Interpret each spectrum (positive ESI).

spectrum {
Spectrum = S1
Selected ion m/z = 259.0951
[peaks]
81.0452|40 C4H5N2+
127.0496|100 C5H7N2O2+
159.0493|19
}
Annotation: Ion C10H15N2O6+, likely [M+H]+ of C10H14N2O6; structure open. It comes off at 598 s. Energy setting: 20.
Chance of each structure for C10H14N2O6 [M+H]+: Imidazoleacetic acid riboside, O=C(O)Cc1cn(C2OC(CO)C(O)C2O)cn1 0.35; O=C(O)Cc1cncn1C1OC(CO)C(O)C1O 0.05; other 0.60

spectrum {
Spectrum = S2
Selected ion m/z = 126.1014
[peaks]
66.0336|3
83.0606|100 C4H7N2+ (C2H5N lost)
126.1013|4 C6H12N3+ (precursor)
}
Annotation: Ion C6H12N3+, likely [M+H]+ of C6H11N3; structure open. It comes off at 587 s. Energy setting: 20.

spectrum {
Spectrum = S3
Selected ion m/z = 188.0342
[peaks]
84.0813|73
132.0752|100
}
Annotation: The ion is C5H11NNaO3S+. This ion alone may not settle the call. Much of the strong signal is not assigned to this ion. The spectrum may be mixed. It comes off at 588 s. Energy setting: 20.

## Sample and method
Organism: Homo sapiens
MS platform: Bruker Impact II QqTOF
Material: serum
Method: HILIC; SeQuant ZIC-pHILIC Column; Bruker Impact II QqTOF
Clinical group: compensated NAFLD-related cirrhosis
This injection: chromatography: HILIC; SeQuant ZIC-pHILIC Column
Project: Cirrhosis-related metabolomics study
